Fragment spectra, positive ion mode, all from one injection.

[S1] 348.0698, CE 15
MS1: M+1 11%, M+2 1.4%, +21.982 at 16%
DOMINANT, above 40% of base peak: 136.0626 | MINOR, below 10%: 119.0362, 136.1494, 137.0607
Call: Likely adenosine 5'-monophosphate, Nc1ncnc2c1ncn2C1OC(COP(=O)(O)O)C(O)C1O or a close isomer (C10H14N5O7P, [M+H]+). Estimated probability 0.84. It comes off at 665 s.
Possible structures for C10H14N5O7P [M+H]+ (probability): adenosine 5'-monophosphate, Nc1ncnc2c1ncn2C1OC(COP(=O)(O)O)C(O)C1O 0.29; 3'-AMP, Nc1ncnc2c1ncn2C1OC(CO)C(OP(=O)(O)O)C1O 0.05; 2'-Adenylic acid, Nc1ncnc2c1ncn2C1OC(CO)C(O)C1OP(=O)(O)O 0.04; not listed 0.62
Assigned peaks: 136.0626 = C5H6N5+

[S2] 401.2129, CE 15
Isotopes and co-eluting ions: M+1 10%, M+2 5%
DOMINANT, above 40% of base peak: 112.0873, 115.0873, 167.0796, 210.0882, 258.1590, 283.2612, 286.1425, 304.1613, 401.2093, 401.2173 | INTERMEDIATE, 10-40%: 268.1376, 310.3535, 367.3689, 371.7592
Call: Low-mass fragments fit 115.0873 C5H11N2O+, 112.0873 C5H10N3+. Candidate ion formulas, none certain: C16H29N6O6+, score 0.17. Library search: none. It comes off at 679 s.

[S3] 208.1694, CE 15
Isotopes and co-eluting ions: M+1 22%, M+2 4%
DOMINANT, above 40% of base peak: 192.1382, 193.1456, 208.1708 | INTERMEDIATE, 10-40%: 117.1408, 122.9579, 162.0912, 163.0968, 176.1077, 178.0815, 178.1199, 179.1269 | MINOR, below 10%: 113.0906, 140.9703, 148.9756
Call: Best ion formula, uncertain: C13H22NO+. A better scan would help confirm this. Estimated probability 0.80. It comes off at 681 s.
Possible structures for C13H21NO [M+H]+ (probability): CC(C)(C)c1cccc(C(C)(C)CO)n1 (in silico) 0.06; 2,6-ditert-butyl-1H-pyridin-4-one, CC(C)(C)c1cc(=O)cc(C(C)(C)C)[nH]1 0.05; not listed 0.89
Assigned peaks: 208.1708 = C13H22NO+ (precursor); 193.1456 = C12H19NO+•; 192.1382 = C12H18NO+

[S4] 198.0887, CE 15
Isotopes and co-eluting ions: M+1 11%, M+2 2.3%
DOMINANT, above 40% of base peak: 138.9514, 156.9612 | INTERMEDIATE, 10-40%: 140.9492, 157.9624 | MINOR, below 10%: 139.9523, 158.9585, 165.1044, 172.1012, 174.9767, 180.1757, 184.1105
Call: Reads as inorganic or metal-containing ion. Estimated probability 0.80. It comes off at 685 s.

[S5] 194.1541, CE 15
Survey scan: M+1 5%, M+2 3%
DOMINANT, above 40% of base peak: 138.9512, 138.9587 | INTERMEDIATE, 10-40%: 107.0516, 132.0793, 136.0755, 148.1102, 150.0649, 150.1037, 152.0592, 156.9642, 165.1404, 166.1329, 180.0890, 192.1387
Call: Low-mass fragments fit 136.0755 C8H10NO+. Often a marker: 136.0755 (tyrosine immonium); isomers are possible. Formula: undetermined. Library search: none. It comes off at 691 s.

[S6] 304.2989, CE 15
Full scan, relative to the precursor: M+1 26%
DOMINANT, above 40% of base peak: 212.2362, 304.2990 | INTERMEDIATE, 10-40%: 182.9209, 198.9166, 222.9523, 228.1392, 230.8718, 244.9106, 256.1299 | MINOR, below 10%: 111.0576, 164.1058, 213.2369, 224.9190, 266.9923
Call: Best ion formula, uncertain: C21H38N+. It comes off at 709 s.

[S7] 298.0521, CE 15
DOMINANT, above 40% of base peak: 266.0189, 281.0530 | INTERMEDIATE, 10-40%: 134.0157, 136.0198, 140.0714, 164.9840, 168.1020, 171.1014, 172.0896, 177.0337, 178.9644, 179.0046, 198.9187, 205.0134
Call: Best ion formula, uncertain: C16H12NO3S+. Some main peaks are unassigned, so the spectrum may be mixed. It comes off at 710 s.

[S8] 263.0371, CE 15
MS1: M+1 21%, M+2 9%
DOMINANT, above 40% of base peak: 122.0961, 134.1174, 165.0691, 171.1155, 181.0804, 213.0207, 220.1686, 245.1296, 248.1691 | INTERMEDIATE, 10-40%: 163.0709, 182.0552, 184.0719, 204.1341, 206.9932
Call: Formula: undetermined. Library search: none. It comes off at 711 s.

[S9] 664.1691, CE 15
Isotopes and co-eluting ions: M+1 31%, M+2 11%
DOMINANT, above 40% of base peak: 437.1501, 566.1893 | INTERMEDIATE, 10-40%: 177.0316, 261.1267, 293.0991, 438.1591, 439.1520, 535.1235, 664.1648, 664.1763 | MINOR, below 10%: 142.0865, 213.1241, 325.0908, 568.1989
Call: Low-mass fragments fit 142.0865 C7H12NO2+. Formula: undetermined. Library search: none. It comes off at 712 s.

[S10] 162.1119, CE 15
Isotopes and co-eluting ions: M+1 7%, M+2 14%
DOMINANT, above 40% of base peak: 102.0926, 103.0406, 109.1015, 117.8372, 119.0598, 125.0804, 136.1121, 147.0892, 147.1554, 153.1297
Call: The ion is C7H16NO3+. Some main peaks are unassigned, so the spectrum may be mixed. It comes off at 714 s.

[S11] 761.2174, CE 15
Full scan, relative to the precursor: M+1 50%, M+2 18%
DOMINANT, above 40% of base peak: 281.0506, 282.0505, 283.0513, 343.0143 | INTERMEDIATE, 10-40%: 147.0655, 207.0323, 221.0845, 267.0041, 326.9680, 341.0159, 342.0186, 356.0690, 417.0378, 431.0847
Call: Reads as siloxane background ion. A better scan would help confirm this. Estimated probability 0.93. It comes off at 718 s.

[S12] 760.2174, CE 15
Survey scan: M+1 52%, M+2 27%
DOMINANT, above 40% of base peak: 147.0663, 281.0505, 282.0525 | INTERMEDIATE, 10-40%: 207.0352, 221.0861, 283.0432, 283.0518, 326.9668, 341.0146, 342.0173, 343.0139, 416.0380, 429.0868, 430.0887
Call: Low-mass fragments fit 147.0663 C7H7N4+. Formula: undetermined. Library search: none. It comes off at 729 s.

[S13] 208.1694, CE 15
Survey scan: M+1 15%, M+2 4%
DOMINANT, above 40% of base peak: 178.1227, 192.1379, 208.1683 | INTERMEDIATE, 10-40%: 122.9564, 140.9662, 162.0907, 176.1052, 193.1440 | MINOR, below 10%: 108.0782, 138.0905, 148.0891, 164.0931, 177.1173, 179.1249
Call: Formula: undetermined. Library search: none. It comes off at 729 s.

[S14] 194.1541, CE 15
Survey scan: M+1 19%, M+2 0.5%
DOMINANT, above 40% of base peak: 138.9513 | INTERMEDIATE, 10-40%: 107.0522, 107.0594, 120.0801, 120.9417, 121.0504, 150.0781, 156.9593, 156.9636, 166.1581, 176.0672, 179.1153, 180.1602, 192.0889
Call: Formula: undetermined. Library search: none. It comes off at 739 s.

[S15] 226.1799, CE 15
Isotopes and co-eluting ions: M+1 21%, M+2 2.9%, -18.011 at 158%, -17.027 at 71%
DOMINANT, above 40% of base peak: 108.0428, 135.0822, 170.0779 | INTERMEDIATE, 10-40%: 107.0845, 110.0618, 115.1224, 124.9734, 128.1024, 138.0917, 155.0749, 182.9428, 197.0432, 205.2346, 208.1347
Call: The ion is C13H24NO2+. A better scan would help confirm this. Some main peaks are unassigned, so the spectrum may be mixed. It comes off at 739 s.

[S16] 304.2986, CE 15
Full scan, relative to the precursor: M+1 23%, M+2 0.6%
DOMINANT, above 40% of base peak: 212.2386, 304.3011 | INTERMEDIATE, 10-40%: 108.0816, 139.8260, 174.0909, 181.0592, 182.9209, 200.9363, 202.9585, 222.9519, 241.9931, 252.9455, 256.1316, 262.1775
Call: Best ion formula, uncertain: C21H38N+. Some main peaks are unassigned, so the spectrum may be mixed. It comes off at 741 s.

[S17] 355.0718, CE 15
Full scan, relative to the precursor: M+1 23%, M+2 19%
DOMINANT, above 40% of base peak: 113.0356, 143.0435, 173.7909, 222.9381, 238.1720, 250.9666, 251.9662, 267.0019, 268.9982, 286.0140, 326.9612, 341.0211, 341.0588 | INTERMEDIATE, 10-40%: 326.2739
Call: The ion is C10H19N4O6S2+. A better scan would help confirm this. Some main peaks are unassigned, so the spectrum may be mixed. It comes off at 749 s.

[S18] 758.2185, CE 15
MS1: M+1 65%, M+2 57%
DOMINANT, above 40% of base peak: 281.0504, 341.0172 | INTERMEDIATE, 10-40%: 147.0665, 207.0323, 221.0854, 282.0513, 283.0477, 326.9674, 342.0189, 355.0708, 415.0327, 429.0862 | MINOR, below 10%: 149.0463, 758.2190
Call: Low-mass fragments fit 149.0463 C6H5N4O+, 147.0665 C7H7N4+. Formula: undetermined. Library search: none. It comes off at 752 s.

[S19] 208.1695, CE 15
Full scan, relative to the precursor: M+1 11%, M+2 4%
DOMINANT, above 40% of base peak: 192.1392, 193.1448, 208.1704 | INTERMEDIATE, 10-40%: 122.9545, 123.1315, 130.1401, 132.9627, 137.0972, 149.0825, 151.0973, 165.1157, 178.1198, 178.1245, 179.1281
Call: Best ion formula, uncertain: C13H22NO+. A better scan would help confirm this. It comes off at 761 s.

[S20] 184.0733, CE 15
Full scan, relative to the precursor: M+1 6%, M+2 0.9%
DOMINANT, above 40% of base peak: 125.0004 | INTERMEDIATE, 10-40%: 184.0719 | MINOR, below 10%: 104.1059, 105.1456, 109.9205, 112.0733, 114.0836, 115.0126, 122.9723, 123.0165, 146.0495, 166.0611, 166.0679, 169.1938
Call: Best ion formula, uncertain: C5H15NO4P+. A better scan would help confirm this. Estimated probability 0.85. It comes off at 769 s.
Assigned peaks: 184.0719 = C5H15NO4P+ (precursor); 125.0004 = C2H6O4P+

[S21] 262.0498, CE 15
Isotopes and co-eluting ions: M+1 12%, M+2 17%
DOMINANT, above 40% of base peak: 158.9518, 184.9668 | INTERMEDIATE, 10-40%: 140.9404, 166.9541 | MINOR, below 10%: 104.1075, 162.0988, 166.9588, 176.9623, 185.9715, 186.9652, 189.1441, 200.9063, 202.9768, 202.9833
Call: Reads as inorganic or metal-containing ion. Estimated probability 0.80. It comes off at 770 s.

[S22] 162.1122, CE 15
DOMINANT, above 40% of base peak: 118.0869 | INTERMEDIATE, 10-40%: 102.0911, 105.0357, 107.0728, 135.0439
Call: Best ion formula, uncertain: C7H16NO3+. Estimated probability 0.74. The spectrum may be mixed. It comes off at 783 s.
Assigned peaks: 118.0869 = C5H12NO2+; 107.0728 = C7H9N+•; 102.0911 = C5H12NO+

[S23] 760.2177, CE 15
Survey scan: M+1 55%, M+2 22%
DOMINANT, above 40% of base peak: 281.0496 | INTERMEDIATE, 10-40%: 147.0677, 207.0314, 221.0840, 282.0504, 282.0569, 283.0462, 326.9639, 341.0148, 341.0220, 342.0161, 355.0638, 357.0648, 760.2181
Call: Reads as siloxane background ion. Estimated probability 0.95. It comes off at 786 s.

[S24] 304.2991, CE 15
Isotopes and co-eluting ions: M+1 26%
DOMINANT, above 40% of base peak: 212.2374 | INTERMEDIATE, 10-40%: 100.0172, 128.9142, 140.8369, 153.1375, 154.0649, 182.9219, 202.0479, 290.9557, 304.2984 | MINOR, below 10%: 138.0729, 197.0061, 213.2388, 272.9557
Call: Tentatively Benzododecinium, CCCCCCCCCCCC[N+](C)(C)Cc1ccccc1 or a related isomer (C21H38N, [M]+). It comes off at 789 s.

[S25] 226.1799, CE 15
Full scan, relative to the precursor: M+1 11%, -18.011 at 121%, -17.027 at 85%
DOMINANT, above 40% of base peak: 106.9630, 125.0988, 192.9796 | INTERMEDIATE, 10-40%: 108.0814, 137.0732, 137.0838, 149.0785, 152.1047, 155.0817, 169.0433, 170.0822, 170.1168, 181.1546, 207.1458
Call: Best ion formula, uncertain: C13H24NO2+. A better scan would help confirm this. Some main peaks are unassigned, so the spectrum may be mixed. It comes off at 790 s.

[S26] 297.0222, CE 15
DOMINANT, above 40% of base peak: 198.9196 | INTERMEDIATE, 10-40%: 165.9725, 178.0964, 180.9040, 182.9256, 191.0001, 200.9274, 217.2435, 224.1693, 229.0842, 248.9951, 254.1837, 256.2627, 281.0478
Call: Formula: undetermined. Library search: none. The spectrum may be mixed. It comes off at 792 s.

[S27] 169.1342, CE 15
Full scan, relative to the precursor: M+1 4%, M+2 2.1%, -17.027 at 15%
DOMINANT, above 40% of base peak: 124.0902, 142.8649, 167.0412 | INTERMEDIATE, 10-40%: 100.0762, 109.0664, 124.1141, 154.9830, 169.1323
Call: Losses from the precursor: CH3NO to 124.1141. Low-mass fragments fit 100.0762 C5H10NO+. Formula: undetermined. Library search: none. It comes off at 812 s.

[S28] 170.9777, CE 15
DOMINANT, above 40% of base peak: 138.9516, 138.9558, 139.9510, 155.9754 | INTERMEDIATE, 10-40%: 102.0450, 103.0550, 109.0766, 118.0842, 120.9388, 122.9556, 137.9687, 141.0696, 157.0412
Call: Reads as inorganic or metal-containing ion. A better scan would help confirm this. Estimated probability 0.78. It comes off at 820 s.

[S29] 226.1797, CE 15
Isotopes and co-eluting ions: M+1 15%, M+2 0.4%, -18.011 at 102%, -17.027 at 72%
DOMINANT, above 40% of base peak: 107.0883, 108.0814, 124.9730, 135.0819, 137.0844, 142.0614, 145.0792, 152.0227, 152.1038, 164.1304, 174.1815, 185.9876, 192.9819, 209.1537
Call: Best ion formula, uncertain: C13H24NO2+. Some main peaks are unassigned, so the spectrum may be mixed. It comes off at 823 s.

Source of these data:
MS platform: Waters SYNAPT G2-S
